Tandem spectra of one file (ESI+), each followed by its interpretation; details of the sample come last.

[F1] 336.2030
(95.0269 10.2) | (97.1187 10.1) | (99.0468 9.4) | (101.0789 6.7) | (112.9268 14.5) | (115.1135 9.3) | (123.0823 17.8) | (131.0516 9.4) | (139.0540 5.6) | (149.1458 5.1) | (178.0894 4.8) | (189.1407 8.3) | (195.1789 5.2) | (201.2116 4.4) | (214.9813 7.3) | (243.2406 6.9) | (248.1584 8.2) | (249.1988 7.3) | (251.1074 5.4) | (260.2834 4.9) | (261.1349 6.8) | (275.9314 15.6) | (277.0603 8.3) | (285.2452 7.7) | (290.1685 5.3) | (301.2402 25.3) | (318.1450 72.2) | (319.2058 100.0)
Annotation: Best ion formula, uncertain: C15H30NO7+. This ion alone may not settle the call. Some main peaks are unassigned, so the spectrum may be mixed. RT 0.2 min.

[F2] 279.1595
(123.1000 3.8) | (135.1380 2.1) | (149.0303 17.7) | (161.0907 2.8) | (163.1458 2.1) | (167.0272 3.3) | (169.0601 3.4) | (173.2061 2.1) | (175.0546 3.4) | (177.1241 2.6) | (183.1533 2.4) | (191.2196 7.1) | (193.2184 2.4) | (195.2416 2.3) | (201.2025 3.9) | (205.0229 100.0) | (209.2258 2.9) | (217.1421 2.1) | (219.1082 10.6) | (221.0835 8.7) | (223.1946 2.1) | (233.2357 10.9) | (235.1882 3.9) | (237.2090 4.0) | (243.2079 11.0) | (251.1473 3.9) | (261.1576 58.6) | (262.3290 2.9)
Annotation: Ion formula C16H23O4+; adduct and structure open. This scan alone may not settle the call. Some main peaks are unassigned, so the spectrum may be mixed. RT 0.3 min.

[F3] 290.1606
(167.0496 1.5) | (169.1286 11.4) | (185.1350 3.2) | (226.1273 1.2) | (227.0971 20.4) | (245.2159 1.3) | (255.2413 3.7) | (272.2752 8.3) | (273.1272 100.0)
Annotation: Ion formula C13H24NO6+; adduct and structure open. This scan alone may not settle the call. Some main peaks are unassigned, so the spectrum may be mixed. RT 0.4 min.

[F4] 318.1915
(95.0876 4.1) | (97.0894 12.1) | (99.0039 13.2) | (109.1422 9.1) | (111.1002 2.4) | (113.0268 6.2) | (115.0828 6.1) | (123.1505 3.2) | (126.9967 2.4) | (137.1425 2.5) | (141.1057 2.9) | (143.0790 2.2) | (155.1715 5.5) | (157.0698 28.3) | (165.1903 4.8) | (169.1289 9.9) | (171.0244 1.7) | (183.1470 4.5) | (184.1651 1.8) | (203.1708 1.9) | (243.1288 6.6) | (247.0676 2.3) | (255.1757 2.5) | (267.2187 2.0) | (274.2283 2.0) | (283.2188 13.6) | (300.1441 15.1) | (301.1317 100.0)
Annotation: Ion formula C15H28NO6+; adduct and structure open. This scan alone may not settle the call. Some main peaks are unassigned, so the spectrum may be mixed. RT 0.6 min.

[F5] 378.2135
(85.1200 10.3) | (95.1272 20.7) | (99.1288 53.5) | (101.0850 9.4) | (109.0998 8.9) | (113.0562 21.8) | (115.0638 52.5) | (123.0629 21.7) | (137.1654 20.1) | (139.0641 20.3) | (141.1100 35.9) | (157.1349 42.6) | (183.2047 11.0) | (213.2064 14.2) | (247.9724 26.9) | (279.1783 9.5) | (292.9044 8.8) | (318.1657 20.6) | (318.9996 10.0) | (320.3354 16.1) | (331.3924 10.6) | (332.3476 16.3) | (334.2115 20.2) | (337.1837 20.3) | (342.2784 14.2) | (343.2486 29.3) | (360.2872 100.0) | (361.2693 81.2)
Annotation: Ion formula C17H32NO8+; adduct and structure open. This scan alone may not settle the call. RT 1.0 min.

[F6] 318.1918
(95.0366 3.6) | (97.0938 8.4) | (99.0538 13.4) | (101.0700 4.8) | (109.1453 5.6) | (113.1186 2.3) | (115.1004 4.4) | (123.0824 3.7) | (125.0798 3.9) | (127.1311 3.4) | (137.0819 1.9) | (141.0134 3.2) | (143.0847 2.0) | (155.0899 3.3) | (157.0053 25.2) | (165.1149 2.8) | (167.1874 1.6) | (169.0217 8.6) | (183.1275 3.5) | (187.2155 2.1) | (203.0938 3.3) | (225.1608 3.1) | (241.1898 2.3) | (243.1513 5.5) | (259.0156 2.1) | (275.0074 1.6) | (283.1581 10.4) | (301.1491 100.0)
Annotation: Ion formula C15H28NO6+; adduct and structure open. This scan alone may not settle the call. RT 1.0 min.

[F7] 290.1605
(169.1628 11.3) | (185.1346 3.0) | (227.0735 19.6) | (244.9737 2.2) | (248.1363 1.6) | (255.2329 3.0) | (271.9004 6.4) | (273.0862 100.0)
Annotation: Ion formula C13H24NO6+; adduct and structure open. This scan alone may not settle the call. Some main peaks are unassigned, so the spectrum may be mixed. RT 1.0 min.

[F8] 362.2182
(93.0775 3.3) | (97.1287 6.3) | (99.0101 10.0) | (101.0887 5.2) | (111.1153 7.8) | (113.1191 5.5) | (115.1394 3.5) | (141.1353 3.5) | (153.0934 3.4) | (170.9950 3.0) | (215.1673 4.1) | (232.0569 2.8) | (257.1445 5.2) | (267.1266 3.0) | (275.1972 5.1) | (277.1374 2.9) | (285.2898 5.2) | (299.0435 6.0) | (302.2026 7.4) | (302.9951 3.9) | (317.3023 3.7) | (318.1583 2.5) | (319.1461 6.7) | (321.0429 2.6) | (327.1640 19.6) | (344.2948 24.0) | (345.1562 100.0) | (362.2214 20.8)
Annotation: Ion formula C17H32NO7+; adduct and structure open. This scan alone may not settle the call. Some main peaks are unassigned, so the spectrum may be mixed. RT 1.4 min.

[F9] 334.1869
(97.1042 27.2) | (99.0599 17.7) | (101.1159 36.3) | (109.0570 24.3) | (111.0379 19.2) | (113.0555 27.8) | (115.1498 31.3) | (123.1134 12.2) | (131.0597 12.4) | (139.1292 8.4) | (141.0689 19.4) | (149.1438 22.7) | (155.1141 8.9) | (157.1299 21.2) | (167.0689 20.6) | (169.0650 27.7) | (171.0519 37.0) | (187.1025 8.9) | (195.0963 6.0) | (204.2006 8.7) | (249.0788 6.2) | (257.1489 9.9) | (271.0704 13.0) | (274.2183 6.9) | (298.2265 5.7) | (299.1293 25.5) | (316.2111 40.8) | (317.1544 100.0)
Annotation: Best ion formula, uncertain: C15H28NO7+. This scan alone may not settle the call. Some main peaks are unassigned, so the spectrum may be mixed. RT 1.5 min.

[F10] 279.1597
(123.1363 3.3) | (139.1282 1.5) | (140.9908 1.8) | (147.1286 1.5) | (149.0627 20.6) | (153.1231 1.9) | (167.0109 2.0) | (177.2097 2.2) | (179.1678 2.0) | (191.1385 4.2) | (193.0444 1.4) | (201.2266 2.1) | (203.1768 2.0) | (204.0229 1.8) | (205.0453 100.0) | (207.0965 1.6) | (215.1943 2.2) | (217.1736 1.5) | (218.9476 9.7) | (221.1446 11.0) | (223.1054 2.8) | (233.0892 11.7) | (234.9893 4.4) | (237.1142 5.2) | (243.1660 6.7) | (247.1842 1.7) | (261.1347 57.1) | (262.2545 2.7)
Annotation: Ion formula C16H23O4+; adduct and structure open. This scan alone may not settle the call. Some main peaks are unassigned, so the spectrum may be mixed. RT 1.5 min.

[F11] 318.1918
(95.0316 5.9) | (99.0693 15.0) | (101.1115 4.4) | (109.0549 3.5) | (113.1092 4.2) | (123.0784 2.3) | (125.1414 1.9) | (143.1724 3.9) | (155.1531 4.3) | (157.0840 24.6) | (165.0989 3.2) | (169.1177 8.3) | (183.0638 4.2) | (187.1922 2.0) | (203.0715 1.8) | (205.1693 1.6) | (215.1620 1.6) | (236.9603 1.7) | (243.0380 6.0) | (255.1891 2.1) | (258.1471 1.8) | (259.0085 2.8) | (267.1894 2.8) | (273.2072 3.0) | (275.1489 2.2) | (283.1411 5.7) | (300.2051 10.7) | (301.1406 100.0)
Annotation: Ion formula C15H28NO6+; adduct and structure open. This scan alone may not settle the call. Some main peaks are unassigned, so the spectrum may be mixed. RT 1.8 min.

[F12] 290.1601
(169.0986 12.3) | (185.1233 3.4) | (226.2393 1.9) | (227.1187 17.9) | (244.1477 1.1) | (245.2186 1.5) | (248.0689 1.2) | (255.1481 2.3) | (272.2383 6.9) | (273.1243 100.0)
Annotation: Ion formula C13H24NO6+; adduct and structure open. This scan alone may not settle the call. Some main peaks are unassigned, so the spectrum may be mixed. RT 1.9 min.

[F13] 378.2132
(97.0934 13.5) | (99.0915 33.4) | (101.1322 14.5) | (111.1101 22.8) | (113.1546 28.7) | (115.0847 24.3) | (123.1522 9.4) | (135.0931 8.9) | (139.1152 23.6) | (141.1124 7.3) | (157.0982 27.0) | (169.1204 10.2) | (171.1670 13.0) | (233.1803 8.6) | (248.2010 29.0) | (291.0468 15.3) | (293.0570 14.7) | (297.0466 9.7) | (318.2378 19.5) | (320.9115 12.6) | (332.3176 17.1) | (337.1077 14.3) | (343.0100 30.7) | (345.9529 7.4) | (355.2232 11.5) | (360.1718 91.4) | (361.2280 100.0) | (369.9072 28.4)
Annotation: Best ion formula, uncertain: C17H32NO8+. This scan alone may not settle the call. Some main peaks are unassigned, so the spectrum may be mixed. RT 2.0 min.

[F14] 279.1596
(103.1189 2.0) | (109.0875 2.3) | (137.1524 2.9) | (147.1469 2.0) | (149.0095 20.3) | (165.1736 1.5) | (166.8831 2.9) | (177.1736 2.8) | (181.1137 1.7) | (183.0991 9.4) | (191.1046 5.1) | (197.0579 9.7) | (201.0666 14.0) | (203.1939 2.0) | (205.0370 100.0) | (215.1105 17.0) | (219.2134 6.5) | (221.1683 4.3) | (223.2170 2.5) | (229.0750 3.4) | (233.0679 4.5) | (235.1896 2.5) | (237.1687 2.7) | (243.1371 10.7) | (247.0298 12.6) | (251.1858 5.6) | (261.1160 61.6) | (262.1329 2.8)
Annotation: Ion formula C16H23O4+; adduct and structure open. This scan alone may not settle the call. Some main peaks are unassigned, so the spectrum may be mixed. RT 2.2 min.

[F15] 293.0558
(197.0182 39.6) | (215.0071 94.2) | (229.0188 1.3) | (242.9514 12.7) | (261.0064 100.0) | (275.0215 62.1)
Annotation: Tentative formulas, best first: C14H11F2N2OS+ (score 0.11, explains 88%). RT 2.3 min.

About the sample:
Organism or sample type: Homo sapiens
Acquired on: LTQ Velos ETD
Clinical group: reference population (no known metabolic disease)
Material: cerebrospinal fluid
Method: lipidomics LC-MS/MS positive mode
Study: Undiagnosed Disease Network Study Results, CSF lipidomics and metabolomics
